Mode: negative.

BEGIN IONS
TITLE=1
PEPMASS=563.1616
59.0138 10 C2H3O2-
71.0138 14 C3H3O2-
87.0088 29 C3H3O3-
99.0089 8 C4H3O3-
112.9884 9 C4HO4-
123.0088 8
125.0246 8 C6H5O3-
161.0243 9 C9H5O3-
173.0092 32 C6H5O6-
174.0168 7 C6H6O6-•
176.0479 8 C10H8O3-•
178.0632 7 C10H10O3-•
179.0349 11 C9H7O4-
179.0709 10 C10H11O3-
191.0353 10 C10H7O4-
193.0866 11 C11H13O3-
194.0584 14 C10H10O4-•
206.0578 7
209.0819 17 C11H13O4-
221.0822 9 C12H13O4-
247.0243 8
249.0773 9 C13H13O5-
262.0478 15
265.0703 11
277.0717 41 C14H13O6-
337.0926 28
487.1444 16
563.1622 100 precursor
END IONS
Best ion formula, uncertain: C23H31O16-. Collision energy 27.5.

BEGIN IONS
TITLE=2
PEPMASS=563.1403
59.0138 47 C2H3O2-
71.0138 29 C3H3O2-
73.0294 5 C3H5O2-
85.0296 7 C4H5O2-
87.0089 3
89.0245 23 C3H5O3-
101.0246 12 C4H5O3-
111.0088 11 C5H3O3-
113.0246 6 C5H5O3-
117.0347 6 C8H5O-
125.0244 4 C6H5O3-
139.0765 4
163.0611 5 C6H11O5-
175.0038 9
269.0456 7 C15H9O5-
281.0457 5 C16H9O5-
282.0525 5
283.0611 5 C16H11O5-
293.0457 100 C17H9O5-
294.0489 8
311.0561 10 C17H11O6-
323.0568 6 C18H11O6-
341.0654 5
413.0880 53 C21H17O9-
414.0934 5
443.0994 5 C22H19O10-
503.2135 20
563.1407 69 precursor
END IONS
[M-H]- of C26H28O14; a weak lead is O=c1cc(-c2ccc(O)cc2)oc2c(C3OC(CO)C(O)C(O)C3OC3OCC(O)C(O)C3O)c(O)cc(O)c12 or something close to it. Collision energy 27.5.
Structure candidates for C26H28O14 [M-H]-, most likely first: O=c1cc(-c2ccc(O)cc2)oc2c(C3OC(CO)C(O)C(O)C3OC3OCC(O)C(O)C3O)c(O)cc(O)c12, p=0.09; Isovitexin 2''-O-arabinoside, O=c1cc(-c2ccc(O)cc2)oc2cc(O)c(C3OC(CO)C(O)C(O)C3OC3OCC(O)C(O)C3O)c(O)c12, p=0.06; not listed, p=0.85

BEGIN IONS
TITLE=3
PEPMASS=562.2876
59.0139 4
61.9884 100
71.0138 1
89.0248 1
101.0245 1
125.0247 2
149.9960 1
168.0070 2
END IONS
Tentative formulas, best first: C26H44NO12-, score 0.89. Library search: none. Collision energy 27.5.

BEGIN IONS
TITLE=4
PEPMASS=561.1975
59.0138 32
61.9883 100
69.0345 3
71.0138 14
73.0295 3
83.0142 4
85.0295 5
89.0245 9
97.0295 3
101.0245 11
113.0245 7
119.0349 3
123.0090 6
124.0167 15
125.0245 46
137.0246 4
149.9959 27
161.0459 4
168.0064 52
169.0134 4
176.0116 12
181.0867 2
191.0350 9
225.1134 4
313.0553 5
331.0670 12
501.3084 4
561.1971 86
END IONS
Low-mass fragments fit 125.0245 C6H5O3-, 113.0245 C5H5O3-, 101.0245 C4H5O3-, 89.0245 C3H5O3-, 85.0295 C4H5O2-, 71.0138 C3H3O2-, 59.0138 C2H3O2-. No confident formula. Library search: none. Collision energy 27.5.

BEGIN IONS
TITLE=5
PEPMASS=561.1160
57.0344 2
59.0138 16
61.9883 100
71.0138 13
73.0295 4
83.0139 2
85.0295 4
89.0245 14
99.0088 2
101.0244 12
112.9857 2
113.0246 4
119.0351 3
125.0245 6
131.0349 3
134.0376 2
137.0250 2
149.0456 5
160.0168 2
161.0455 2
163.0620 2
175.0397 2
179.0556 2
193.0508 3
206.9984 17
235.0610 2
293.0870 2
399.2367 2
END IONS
Low-mass fragments fit 125.0245 C6H5O3-, 101.0244 C4H5O3-, 89.0245 C3H5O3-, 71.0138 C3H3O2-, 59.0138 C2H3O2-. No confident formula. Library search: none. Collision energy 27.5.

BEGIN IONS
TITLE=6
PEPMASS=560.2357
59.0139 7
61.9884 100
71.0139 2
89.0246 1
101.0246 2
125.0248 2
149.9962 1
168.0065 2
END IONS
Low-mass fragments fit 59.0139 C2H3O2-. Tentative formulas, best first: C25H38NO13-, score 0.88. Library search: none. Collision energy 27.5.

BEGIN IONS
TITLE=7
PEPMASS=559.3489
59.0139 100 C2H3O2-
61.9884 65
71.0140 6 C3H3O2-
73.0296 4 C3H5O2-
83.0503 11 C5H7O-
85.0296 2
87.0455 2
89.0245 3
99.0453 3
99.0818 2
101.0246 4 C4H5O3-
111.0453 7 C6H7O2-
113.0249 2
123.0818 2
127.0403 18 C6H7O3-
127.0767 8 C7H11O2-
129.0560 9 C6H9O3-
141.0925 3
176.0117 5
191.0351 5 C10H7O4-
217.1453 2
455.3379 32 C26H47O6-
456.3400 3
481.3171 20 C27H45O7- loss of C2H6O3
482.3229 2
499.3360 3
541.3403 7 C29H49O9- loss of H2O
559.3516 8 precursor
END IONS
Best ion formula, uncertain: C29H51O10-. Collision energy 27.5.

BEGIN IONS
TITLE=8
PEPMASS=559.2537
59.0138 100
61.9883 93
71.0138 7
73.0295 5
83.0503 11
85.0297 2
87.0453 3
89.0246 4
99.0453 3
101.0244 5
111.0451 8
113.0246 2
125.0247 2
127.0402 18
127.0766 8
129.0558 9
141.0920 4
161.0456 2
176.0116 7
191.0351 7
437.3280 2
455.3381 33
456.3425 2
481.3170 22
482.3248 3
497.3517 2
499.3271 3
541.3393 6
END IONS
Low-mass fragments fit 129.0558 C6H9O3-, 127.0766 C7H11O2-, 127.0402 C6H7O3-, 111.0451 C6H7O2-, 101.0244 C4H5O3-, 83.0503 C5H7O-, 71.0138 C3H3O2-, 59.0138 C2H3O2-. No confident formula. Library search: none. Collision energy 27.5.

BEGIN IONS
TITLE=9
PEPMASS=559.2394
59.0138 90 C2H3O2-
61.9884 36
71.0139 62 C3H3O2-
73.0296 14 C3H5O2-
85.0293 23 C4H5O2-
89.0246 50 C3H5O3-
101.0245 28 C4H5O3-
109.0295 13 C6H5O2-
113.0244 19 C5H5O3-
119.0351 20 C4H7O4-
123.0452 14 C7H7O2-
125.0245 17 C6H5O3-
135.0453 14 C8H7O2-
137.0608 25 C8H9O2-
153.0551 25 C8H9O3-
169.0255 16
177.0924 37 C11H13O2-
181.0509 26 C9H9O4-
219.1025 13 C13H15O3-
233.1184 48 C14H17O3-
247.0985 22 C14H15O4-
249.1128 13
277.1082 17 C15H17O5-
295.1189 91 C15H19O6-
343.1550 20
361.1659 81 C20H25O6-
379.1763 92 C20H27O7-
559.2411 100 precursor
END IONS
Best ion formula, uncertain: C26H39O13-. Collision energy 27.5.

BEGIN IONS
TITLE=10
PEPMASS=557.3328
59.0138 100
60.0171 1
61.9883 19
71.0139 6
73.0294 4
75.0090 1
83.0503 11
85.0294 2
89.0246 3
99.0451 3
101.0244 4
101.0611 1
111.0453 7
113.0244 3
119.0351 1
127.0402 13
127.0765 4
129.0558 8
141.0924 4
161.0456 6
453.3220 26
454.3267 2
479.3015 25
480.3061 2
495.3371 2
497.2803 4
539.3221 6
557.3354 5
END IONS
Low-mass fragments fit 129.0558 C6H9O3-, 127.0402 C6H7O3-, 111.0453 C6H7O2-, 83.0503 C5H7O-, 71.0139 C3H3O2-, 59.0138 C2H3O2-. No confident formula. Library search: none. Collision energy 27.5.

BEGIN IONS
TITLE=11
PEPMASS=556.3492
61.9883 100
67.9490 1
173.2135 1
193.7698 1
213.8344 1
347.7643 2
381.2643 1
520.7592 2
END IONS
Best ion formula, uncertain: C29H50NO9-. Collision energy 27.5.

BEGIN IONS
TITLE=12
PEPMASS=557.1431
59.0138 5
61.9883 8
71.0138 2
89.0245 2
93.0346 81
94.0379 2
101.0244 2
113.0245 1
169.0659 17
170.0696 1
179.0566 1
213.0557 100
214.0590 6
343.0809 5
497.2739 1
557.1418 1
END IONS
Low-mass fragments fit 93.0346 C6H5O-, 59.0138 C2H3O2-. Commonly read as 93.0346 (phenolate), though other structures fit. No confident formula. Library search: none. Collision energy 27.5.

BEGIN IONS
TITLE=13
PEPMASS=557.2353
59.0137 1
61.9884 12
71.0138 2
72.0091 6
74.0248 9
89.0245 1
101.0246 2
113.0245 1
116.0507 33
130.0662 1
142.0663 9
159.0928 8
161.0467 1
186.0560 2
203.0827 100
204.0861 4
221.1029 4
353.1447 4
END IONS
Low-mass fragments fit 159.0928 C10H11N2-, 142.0663 C10H8N-, 116.0507 C8H6N-, 74.0248 C2H4NO2-, 72.0091 C2H2NO2-. No confident formula. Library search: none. Collision energy 27.5.

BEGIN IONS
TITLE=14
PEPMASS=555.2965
59.0138 100 C2H3O2-
61.9883 14
70.0747 3
78.9591 1
123.0457 2
152.9963 1
197.1187 1
495.2773 1
END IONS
Best ion formula, uncertain: C32H43O8-. Collision energy 27.5.

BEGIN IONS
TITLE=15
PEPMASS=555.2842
59.0138 1
63.9623 1
71.0138 7 C3H3O2-
73.0296 2
78.9859 6 CH3O2S-
79.9574 10
80.9652 67 HO3S-
81.0345 1
85.0295 3 C4H5O2-
87.0086 2
94.9809 16 CH3O3S-
96.9600 1
97.0297 2
101.0244 3 C4H5O3-
106.9810 3 C2H3O3S-
122.9757 3 C2H3O4S-
125.0243 2
127.0402 1
134.9759 5 C3H3O4S-
136.9912 1
148.9915 6 C4H5O4S-
152.9865 5 C3H5O5S-
164.9865 12 C4H5O5S-
206.9969 2
225.0075 15 C6H9O7S-
255.2335 2
299.0432 3
555.2841 100 precursor
END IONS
A weak lead: SQMG 16:0, C25H48O11S, [M-H]-. Collision energy 27.5.

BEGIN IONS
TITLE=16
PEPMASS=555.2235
59.0138 7 C2H3O2-
61.9883 12
71.0138 4
93.0346 4
101.0248 4
121.0296 9 C7H5O2-
122.0373 9
125.0242 5 C6H5O3-
149.0244 52 C8H5O3-
150.0323 67 C8H6O3-•
164.0481 11 C9H8O3-•
165.0557 66 C9H9O3-
168.0063 3
180.0423 4
195.0661 34 C10H11O4-
269.0811 4
297.1134 8 C18H17O4-
311.0918 4
314.1159 4
315.1239 4
329.1392 16
341.1382 6
349.2239 4
477.1919 18 C28H29O7- loss of C2H6O3
492.1784 4
495.2821 6
507.2021 100
508.2058 11
END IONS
Composition C30H35O10-; not identified further. Collision energy 27.5.

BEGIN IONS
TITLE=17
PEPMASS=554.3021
59.0138 21 C2H3O2-
61.9883 10
78.9591 24
80.9650 1
152.9963 3
168.0431 4
224.0692 9
242.0796 2
279.2329 100 C18H31O2-
280.2361 8
504.3097 65
505.3137 7
END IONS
Probably LPC 18:2, C26H50NO7P, as [M+Cl]-. Collision energy 27.5.

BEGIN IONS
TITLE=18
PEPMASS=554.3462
59.0138 24 C2H3O2-
78.9590 19 O3P-
152.9957 3
168.0431 3
224.0692 8 C7H15NO5P-
242.0795 1
255.2329 100 C16H31O2-
256.2363 6
480.3094 60 C23H47NO7P- loss of C3H6O2
481.3128 6
END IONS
Probably LPC 16:0, C24H50NO7P, as [M+CH3COO]-. Collision energy 27.5.

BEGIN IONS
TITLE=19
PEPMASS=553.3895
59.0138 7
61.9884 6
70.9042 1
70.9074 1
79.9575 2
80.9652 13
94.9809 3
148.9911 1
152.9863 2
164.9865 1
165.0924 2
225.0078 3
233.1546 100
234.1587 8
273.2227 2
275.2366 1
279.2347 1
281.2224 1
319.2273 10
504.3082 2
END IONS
Low-mass fragments fit 59.0138 C2H3O2-. Tentative formulas, best first: C27H57N2O7S-, score 0.10. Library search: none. Collision energy 27.5.

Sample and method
Species named by the depositors: Laurus nobilis
Acquired on: Q Exactive
Study: Reference metabolome of Laurus nobilis, several tissues, redundant spectra removed
